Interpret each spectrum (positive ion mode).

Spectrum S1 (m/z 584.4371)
584.437=999 = precursor / 471.353=221 = C24H47N4O5+ (piece *NCCCCCC(=O)NCCCCCC(=O)NCCCCCC(=O)NCCCCCC(=O)O) / 358.267=100 = C18H36N3O4+ (piece *NCCCCCC(=O)NCCCCCC(=O)NCCCCCC(=O)O) / 340.259=94 = C18H34N3O3+ (piece *C(=O)CCCCCNC(=O)CCCCCNC(=O)CCCCCN) / 322.248=80 = C18H32N3O2+ / 566.427=71 = C30H56N5O5+ / 227.175=63 = C12H23N2O2+ (piece *C(=O)CCCCCNC(=O)CCCCCN) / 472.356=58 / 114.091=56 = C6H12NO+ (piece *C(=O)CCCCCN) / 453.343=56 / 567.416=54 / 64.938=53 / 228.160=50 = C12H22NO3+ (piece *CCCCCC(=O)NCCCCCC(=O)O) / 341.239=48 = C13H33N4O6+ / 209.164=42 = C12H21N2O+ / 357.285=41 = C18H37N4O3+ (piece *NC(=O)CCCCCNC(=O)CCCCCNC(=O)CCCCCN) / 245.185=36 = C12H25N2O3+ (piece *NCCCCCC(=O)NCCCCCC(=O)O) / 454.326=34 = C24H44N3O5+ (piece *CCCCCC(=O)NCCCCCC(=O)NCCCCCC(=O)NCCCCCC(=O)O)
ID: Likely NCCCCCC(=O)NCCCCCC(=O)NCCCCCC(=O)NCCCCCC(=O)NCCCCCC(=O)O (C30H57N5O6, [M+H]+). Observed at 4.1 min.
Chance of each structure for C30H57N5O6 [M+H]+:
  NCCCCCC(=O)NCCCCCC(=O)NCCCCCC(=O)NCCCCCC(=O)NCCCCCC(=O)O: 0.73
  other: 0.27

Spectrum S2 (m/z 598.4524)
598.452=999 = precursor / 485.369=291 = C25H49N4O5+ / 372.285=137 = C19H38N3O4+ / 486.372=120 / 322.248=93 = C18H32N3O2+ / 340.259=68 = C18H34N3O3+ / 209.164=56 = C12H21N2O+ / 227.175=54 = C12H23N2O2+ / 580.442=53 = C31H58N5O5+ / 259.201=52 = C13H27N2O3+ / 581.435=48 / 453.342=47 = C24H45N4O4+ / 373.288=41 / 242.174=38 = C13H24NO3+ / 355.255=38 = C17H33N5O3+• / 354.274=37 = C19H36N3O3+ / 114.091=36 = C6H12NO+ / 468.343=31
ID: Ion C31H60N5O6+, likely [M+H]+ of C31H59N5O6; structure open. Observed at 4.2 min.
Chance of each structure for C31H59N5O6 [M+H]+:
  COC(=O)CCCCCNC(=O)CCCCCNC(=O)CCCCCNC(=O)CCCCCNC(=O)CCCCCN (in silico): 0.14
  other: 0.86

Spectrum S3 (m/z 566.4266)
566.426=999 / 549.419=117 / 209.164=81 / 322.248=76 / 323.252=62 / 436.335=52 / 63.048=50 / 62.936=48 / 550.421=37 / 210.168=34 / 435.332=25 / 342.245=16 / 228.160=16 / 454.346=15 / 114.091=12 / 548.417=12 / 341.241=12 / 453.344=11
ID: Tentative composition C30H56N5O5+. This scan alone may not settle the call. Observed at 4.3 min.

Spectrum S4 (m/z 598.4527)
598.452=999 = precursor / 485.369=274 = C25H49N4O5+ / 372.285=123 = C19H38N3O4+ / 322.248=84 = C18H32N3O2+ / 486.372=84 / 340.258=69 = C18H34N3O3+ / 580.442=58 = C31H58N5O5+ / 209.164=52 = C12H21N2O+ / 227.175=51 = C12H23N2O2+ / 453.343=45 = C24H45N4O4+ / 581.432=44 / 259.201=43 = C13H27N2O3+ / 242.175=41 = C13H24NO3+ / 355.256=35 = C17H33N5O3+• / 354.274=35 = C19H36N3O3+ / 435.332=31 = C24H43N4O3+ / 468.342=31 = C25H46N3O5+ / 114.091=28 = C6H12NO+
ID: Ion C31H60N5O6+, likely [M+H]+ of C31H59N5O6; structure open. Observed at 4.4 min.
Chance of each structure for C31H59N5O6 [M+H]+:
  COC(=O)CCCCCNC(=O)CCCCCNC(=O)CCCCCNC(=O)CCCCCNC(=O)CCCCCN (in silico): 0.14
  other: 0.86

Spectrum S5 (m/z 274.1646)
114.091=999 = C6H12NO+ / 224.128=822 = C12H18NO3+ / 256.154=435 = C13H22NO4+ / 206.117=338 = C12H16NO2+ / 96.080=295 = C6H10N+ / 129.091=249 = C7H13O2+ / 228.159=234 = C12H22NO3+ / 146.117=104 = C7H16NO2+ / 180.138=60 = C11H18NO+ / 225.131=55 / 242.138=53 = C12H20NO4+ / 274.164=50 = precursor / 178.122=47 = C11H16NO+
ID: Tentatively 6-[(6-methoxy-6-oxohexyl)amino]-6-oxohexanoic acid, COC(=O)CCCCCNC(=O)CCCCC(=O)O (C13H23NO5, [M+H]+). Likely class: Fatty Acyls. Observed at 4.4 min.
Chance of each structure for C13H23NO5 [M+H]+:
  6-[(6-methoxy-6-oxohexyl)amino]-6-oxohexanoic acid, COC(=O)CCCCCNC(=O)CCCCC(=O)O: 0.67
  other: 0.33

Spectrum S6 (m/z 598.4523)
598.452=999 = precursor / 485.369=270 = C25H49N4O5+ / 372.285=118 = C19H38N3O4+ / 322.248=81 = C18H32N3O2+ / 486.372=75 / 340.258=65 = C18H34N3O3+ / 580.442=54 = C31H58N5O5+ / 209.164=45 = C12H21N2O+ / 227.175=44 = C12H23N2O2+ / 581.433=42 / 453.343=40 = C24H45N4O4+ / 259.201=38 = C13H27N2O3+ / 242.175=36 = C13H24NO3+ / 354.274=34 = C19H36N3O3+ / 355.256=32 / 114.091=30 = C6H12NO+ / 435.332=28 = C24H43N4O3+ / 468.343=26
ID: Ion C31H60N5O6+, likely [M+H]+ of C31H59N5O6; structure open. Observed at 4.4 min.
Chance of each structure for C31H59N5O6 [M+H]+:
  COC(=O)CCCCCNC(=O)CCCCCNC(=O)CCCCCNC(=O)CCCCCNC(=O)CCCCCN (in silico): 0.14
  other: 0.86

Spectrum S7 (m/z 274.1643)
114.091=999 = C6H12NO+ / 224.127=831 = C12H18NO3+ / 256.154=451 = C13H22NO4+ / 206.117=334 = C12H16NO2+ / 96.080=284 = C6H10N+ / 129.091=236 = C7H13O2+ / 228.159=226 = C12H22NO3+ / 146.117=98 = C7H16NO2+ / 242.138=60 = C12H20NO4+ / 180.138=51 = C11H18NO+ / 274.162=47 = precursor / 178.122=42 = C11H16NO+
ID: Tentatively 6-[(6-methoxy-6-oxohexyl)amino]-6-oxohexanoic acid, COC(=O)CCCCCNC(=O)CCCCC(=O)O (C13H23NO5, [M+H]+). Likely class: Fatty Acyls. Observed at 4.4 min.
Chance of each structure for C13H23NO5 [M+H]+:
  6-[(6-methoxy-6-oxohexyl)amino]-6-oxohexanoic acid, COC(=O)CCCCCNC(=O)CCCCC(=O)O: 0.67
  other: 0.33

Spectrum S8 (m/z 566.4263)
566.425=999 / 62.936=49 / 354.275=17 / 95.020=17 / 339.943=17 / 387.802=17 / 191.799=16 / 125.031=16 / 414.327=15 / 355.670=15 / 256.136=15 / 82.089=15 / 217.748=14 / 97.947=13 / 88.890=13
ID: Tentative composition C30H56N5O5+. This scan alone may not settle the call. Observed at 4.5 min.

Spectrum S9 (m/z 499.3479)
355.258=999 = C19H35N2O4+ / 242.174=380 = C13H24NO3+ / 372.286=183 / 114.091=95 = C6H12NO+ / 93.920=88 / 125.877=85 / 99.069=82 / 85.102=81 / 99.131=79 / 203.760=78 / 293.944=76 / 246.894=76 / 228.287=76 / 65.980=74 / 230.152=73 = C15H20NO+ / 59.089=72 / 73.049=66
ID: Tentative composition C25H47N4O6+. This scan alone may not settle the call. Observed at 4.7 min.

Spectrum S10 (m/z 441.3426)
114.091=999 = C6H12NO+ / 227.175=304 = C12H23N2O2+ / 244.201=240 = C12H26N3O2+ / 228.159=228 = C12H22NO3+ / 340.256=214 / 341.238=199 / 357.285=164 = C18H37N4O3+ / 441.342=143 = precursor / 115.094=116 / 339.275=111 = C18H35N4O2+ / 226.191=105 = C12H24N3O+ / 342.245=94 / 228.178=68 / 197.164=67 = C11H21N2O+ / 358.288=67 / 131.117=60 = C6H15N2O+ / 229.162=59 / 310.248=56 = C17H32N3O2+
ID: Tentative composition C23H45N4O4+. Observed at 4.7 min.

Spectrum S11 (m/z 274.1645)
210.112=999 = C11H16NO3+ / 242.138=649 = C12H20NO4+ / 228.123=586 = C11H18NO4+ / 114.091=440 = C6H12NO+ / 129.054=419 = C6H9O3+ / 129.091=275 = C7H13O2+ / 96.080=236 = C6H10N+ / 182.117=222 = C10H16NO2+ / 146.117=165 = C7H16NO2+ / 101.059=161 = C5H9O2+ / 114.055=143 = C5H8NO2+ / 192.101=111 = C11H14NO2+ / 274.166=108 = precursor / 97.064=63 = C6H9O+ / 214.143=48 = C11H20NO3+ / 211.115=43
ID: Tentatively 6-[(6-methoxy-6-oxohexyl)amino]-6-oxohexanoic acid, COC(=O)CCCCCNC(=O)CCCCC(=O)O or a related isomer (C13H23NO5, [M+H]+). Likely class: Fatty Acyls. Observed at 5.0 min.
Chance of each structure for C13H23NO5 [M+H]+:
  COC(=O)CCCCCNC(=O)CCCC(=O)OC (in silico): 0.11
  6-[(6-methoxy-6-oxohexyl)amino]-6-oxohexanoic acid, COC(=O)CCCCCNC(=O)CCCCC(=O)O: 0.04
  other: 0.85

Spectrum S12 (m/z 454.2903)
114.091=999 = C6H12NO+ / 259.201=316 = C13H27N2O3+ / 242.174=270 = C13H24NO3+ / 115.094=141 / 146.117=127 = C7H16NO2+ / 260.204=126 / 241.190=118 = C13H25N2O2+ / 210.148=117 = C12H20NO2+ / 228.159=115 = C12H22NO3+ / 243.178=102 / 129.091=61 = C7H13O2+ / 308.196=52 = C16H26N3O3+ / 242.194=41
ID: Tentative composition C23H40N3O6+. Observed at 5.3 min.
Chance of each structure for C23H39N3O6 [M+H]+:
  COC(=O)CCCCCNC(=O)CCCCCNC(=O)CCCCCN1C(=O)CCC1=O (in silico): 0.11
  other: 0.89

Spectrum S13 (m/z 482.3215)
482.321=999 = precursor / 114.091=865 = C6H12NO+ / 224.128=841 = C12H18NO3+ / 242.174=682 = C13H24NO3+ / 259.201=443 = C13H27N2O3+ / 464.311=378 = C25H42N3O5+ / 206.117=294 = C12H16NO2+ / 355.257=246 = C19H35N2O4+ / 398.264=238 = C20H36N3O5+ / 228.159=234 = C12H22NO3+ / 241.191=213 = C13H25N2O2+ / 337.210=166 = C18H29N2O4+ / 465.314=143 / 225.131=135 / 129.091=133 = C7H13O2+ / 450.295=118 = C24H40N3O5+ / 243.178=117 / 354.275=110 = C19H36N3O3+
ID: Ion C25H44N3O6+, likely [M+H]+ of C25H43N3O6; structure open. Observed at 5.4 min.

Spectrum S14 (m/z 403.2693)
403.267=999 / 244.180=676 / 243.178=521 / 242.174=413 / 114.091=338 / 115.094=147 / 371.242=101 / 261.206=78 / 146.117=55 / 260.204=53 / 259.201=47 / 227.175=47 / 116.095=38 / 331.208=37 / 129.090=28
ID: Precursor loses CH4O to 371.242. Small ions: 146.117 C7H16NO2+, 114.091 C6H12NO+. Formula: undetermined. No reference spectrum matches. Observed at 5.6 min.

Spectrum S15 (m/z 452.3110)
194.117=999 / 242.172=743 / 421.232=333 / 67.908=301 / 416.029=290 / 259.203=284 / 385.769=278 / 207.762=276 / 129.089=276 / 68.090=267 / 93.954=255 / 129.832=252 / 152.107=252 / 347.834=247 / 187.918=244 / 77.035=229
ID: The ion is C24H42N3O5+. This scan alone may not settle the call. Much of the strong signal is not assigned to this ion. Observed at 5.7 min.

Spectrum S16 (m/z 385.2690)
208.133=999 = C12H18NO2+ / 353.243=625 = C19H33N2O4+ / 114.091=248 = C6H12NO+ / 129.091=129 = C7H13O2+ / 146.117=123 = C7H16NO2+ / 242.174=108 = C13H24NO3+ / 95.049=79 = C6H7O+ / 96.080=76 = C6H10N+ / 321.216=75 = C18H29N2O3+ / 207.149=70 = C12H19N2O+ / 349.209=57 / 335.231=51 = C19H31N2O3+ / 259.200=50 = C13H27N2O3+
ID: Ion C20H37N2O5+, likely [M+H]+ of C20H36N2O5; structure open. Likely class: Fatty Acyls. Observed at 5.7 min.

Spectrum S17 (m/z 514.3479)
355.258=999 = C19H35N2O4+ (piece *CCCCCC(=O)NCCCCCC(=O)NCCCCCC(=O)OC) / 242.174=414 = C13H24NO3+ (piece *CCCCCC(=O)NCCCCCC(=O)OC) / 114.091=406 = C6H12NO+ / 259.201=200 = C13H27N2O3+ (piece *NCCCCCC(=O)NCCCCCC(=O)OC) / 354.274=157 = C19H36N3O3+ / 372.285=140 = C19H38N3O4+ (piece *NCCCCCC(=O)NCCCCCC(=O)NCCCCCC(=O)OC) / 341.243=80 = C18H33N2O4+ / 514.351=79 = precursor / 482.324=72 / 241.188=69 / 129.090=64 = C7H13O2+ (piece *CCCCCC(=O)OC) / 228.158=64 = C12H22NO3+ / 209.163=51 = C12H21N2O+
ID: Likely COC(=O)CCCCCNC(=O)CCCCCNC(=O)CCCCCNC(=O)CCCCC(=O)OC (C26H47N3O7, [M+H]+). Likely class: Fatty Acyls. Observed at 5.7 min.
Chance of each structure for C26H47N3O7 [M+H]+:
  COC(=O)CCCCCNC(=O)CCCCCNC(=O)CCCCCNC(=O)CCCCC(=O)OC: 0.73
  other: 0.27

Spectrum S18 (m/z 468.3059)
114.091=999 = C6H12NO+ / 259.200=764 = C13H27N2O3+ / 242.175=608 = C13H24NO3+ / 52.038=437 / 228.160=405 / 144.171=309 / 162.976=295 / 203.154=284 = C13H19N2+ / 256.829=266 / 402.424=264 / 329.311=256 / 63.965=231
ID: Ion C24H42N3O6+, likely [M+H]+ of C24H41N3O6; structure open. Likely class: Carboxylic acids and derivatives. This scan alone may not settle the call. Observed at 5.8 min.
Chance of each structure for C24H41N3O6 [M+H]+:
  COC(=O)CCCCCNC(=O)CCCCCNC(=O)CCCCCN1C(=O)CC(C)C1=O (in silico): 0.12
  other: 0.88

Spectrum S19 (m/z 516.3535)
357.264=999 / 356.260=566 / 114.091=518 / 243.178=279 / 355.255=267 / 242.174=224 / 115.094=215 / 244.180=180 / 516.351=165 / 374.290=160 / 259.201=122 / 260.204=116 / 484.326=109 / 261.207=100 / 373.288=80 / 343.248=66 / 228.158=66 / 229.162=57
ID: Tentative composition C26H48N3O7+. The selected precursor is its M+2 isotope peak. Observed at 5.8 min.

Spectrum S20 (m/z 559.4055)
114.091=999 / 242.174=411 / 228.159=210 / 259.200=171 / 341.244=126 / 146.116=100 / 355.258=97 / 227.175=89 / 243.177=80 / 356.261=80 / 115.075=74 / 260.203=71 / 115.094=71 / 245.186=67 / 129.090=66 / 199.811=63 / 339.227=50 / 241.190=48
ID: Small ions: 114.091 C6H12NO+. Formula candidates: C28H55N4O7+ (72% of fragment height). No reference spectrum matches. Observed at 5.8 min.

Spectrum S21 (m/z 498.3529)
114.091=999 = C6H12NO+ / 242.174=401 = C13H24NO3+ / 243.178=264 / 385.307=196 = C24H39N3O+• / 357.264=160 = C20H37O5+ / 228.159=146 = C12H22NO3+ / 259.201=145 = C13H27N2O3+ / 227.175=140 = C12H23N2O2+ / 146.117=117 = C7H16NO2+ / 115.094=113 / 462.289=112 / 129.091=97 = C7H13O2+ / 355.261=91 = C24H35O2+ / 466.330=89 / 208.133=85 = C12H18NO2+ / 244.181=84 / 341.244=77 / 368.281=76
ID: Ion C26H48N3O6+, likely [M+H]+ of C26H47N3O6; structure open. Likely class: Fatty Acyls. This scan alone may not settle the call. Observed at 5.8 min.

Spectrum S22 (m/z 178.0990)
178.099=999 = precursor / 97.101=159 = C7H13+ / 125.096=119 / 83.085=84 = C6H11+ / 142.122=69 = C8H16NO+ / 107.085=23 / 100.112=23 = C6H14N+ / 100.075=20 = C5H10NO+ / 86.060=18 = C4H8NO+ / 55.054=9 = C4H7+ / 124.112=7 = C8H14N+ / 81.069=7 = C6H9+ / 69.033=7 = C4H5O+
ID: Tentatively 8-chlorooctanamide, NC(=O)CCCCCCCCl (C8H16ClNO, [M+H]+). Likely class: Fatty Acyls. Observed at 5.9 min.
Chance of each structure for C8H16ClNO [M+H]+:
  8-chlorooctanamide, NC(=O)CCCCCCCCl: 0.64
  other: 0.36

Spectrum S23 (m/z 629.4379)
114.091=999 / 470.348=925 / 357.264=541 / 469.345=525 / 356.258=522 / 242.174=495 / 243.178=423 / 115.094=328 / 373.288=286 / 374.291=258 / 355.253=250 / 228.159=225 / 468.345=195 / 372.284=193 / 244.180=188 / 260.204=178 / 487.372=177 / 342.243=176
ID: Ion C32H59N4O8+, likely [M+H]+ of C32H58N4O8; structure open. The selected precursor is its M+2 isotope peak. Observed at 5.9 min.

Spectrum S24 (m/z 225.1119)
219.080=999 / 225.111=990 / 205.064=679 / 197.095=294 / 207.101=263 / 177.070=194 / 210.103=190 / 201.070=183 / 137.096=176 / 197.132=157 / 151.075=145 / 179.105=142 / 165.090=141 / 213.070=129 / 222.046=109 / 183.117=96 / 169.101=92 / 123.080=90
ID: The ion is C12H17O4+. This scan alone may not settle the call. Observed at 5.9 min.

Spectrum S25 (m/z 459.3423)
114.091=999 = C6H12NO+ / 242.175=496 = C13H24NO3+ / 228.158=164 = C12H22NO3+ / 413.196=115 / 227.174=110 = C12H23N2O2+ / 146.116=109 = C7H16NO2+ / 395.184=100 / 109.064=98 = C7H9O+ / 129.090=89 = C7H13O2+ / 123.079=83 = C8H11O+ / 355.296=83 / 231.099=82 / 427.177=82 / 135.079=76 = C9H11O+ / 353.137=73 / 139.074=70 = C8H11O2+ / 257.117=67 / 375.251=66
ID: Ion C24H47N2O6+, likely [2M+H]+ of C12H23NO3; structure open. This ion alone may not settle the call. Observed at 6.0 min.

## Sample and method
Source given for the study: environmental samples
Acquired on: Q Exactive
Setting: GOSHIP cruise, Pacific, deep water (>500 m)
Material: deep seawater dissolved organic matter
Dataset: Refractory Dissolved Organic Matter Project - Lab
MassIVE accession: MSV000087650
